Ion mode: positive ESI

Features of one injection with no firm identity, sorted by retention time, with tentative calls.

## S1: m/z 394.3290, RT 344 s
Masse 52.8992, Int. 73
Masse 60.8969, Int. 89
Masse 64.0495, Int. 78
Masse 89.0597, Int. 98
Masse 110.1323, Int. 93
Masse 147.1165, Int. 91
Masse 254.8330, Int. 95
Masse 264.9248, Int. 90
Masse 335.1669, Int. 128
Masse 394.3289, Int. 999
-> Composition C22H45NNaO3+; not identified further. This ion alone may not settle the call.

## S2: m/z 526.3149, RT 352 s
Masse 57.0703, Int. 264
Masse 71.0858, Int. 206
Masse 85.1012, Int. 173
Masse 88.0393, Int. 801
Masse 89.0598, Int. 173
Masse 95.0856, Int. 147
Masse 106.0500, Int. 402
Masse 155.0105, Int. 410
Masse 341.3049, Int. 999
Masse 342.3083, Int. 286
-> Fragments: 341.3049 C21H41O3+, 155.0105 C3H8O5P+, 106.0500 C3H8NO3+, 88.0393 C3H6NO2+. A weak lead: LPS 18:0, C24H48NO9P, [M+H]+.

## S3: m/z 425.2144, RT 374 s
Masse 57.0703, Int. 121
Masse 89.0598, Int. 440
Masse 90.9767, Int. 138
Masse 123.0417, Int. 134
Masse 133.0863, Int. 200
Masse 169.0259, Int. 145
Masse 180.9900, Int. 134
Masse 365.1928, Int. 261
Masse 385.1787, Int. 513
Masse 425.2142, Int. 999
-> Mass differences fit C2H4O2 to 365.1928. Fragments: 365.1928 C18H30NaO6+, 89.0598 C4H9O2+. Best ion formula, uncertain: C20H34NaO8+.
Candidates for C20H34O8 [M+Na]+, with the chance of each: 10% CC(=O)OC(CC(=O)OCC(C)C)(CC(=O)OCC(C)C)C(=O)OCC(C)C; 90% none of these

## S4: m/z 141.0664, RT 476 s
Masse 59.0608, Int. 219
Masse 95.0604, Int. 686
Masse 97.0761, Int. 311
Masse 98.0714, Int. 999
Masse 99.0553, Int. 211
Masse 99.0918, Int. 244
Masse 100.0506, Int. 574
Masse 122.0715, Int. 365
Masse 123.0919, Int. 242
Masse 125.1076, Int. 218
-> Mass differences fit C2H2O to 99.0553, CO2 to 97.0761, CH2O2 to 95.0604. C6H9N2O2+; most likely C6H8N2O2 as [M+H]+. No structure assigned.
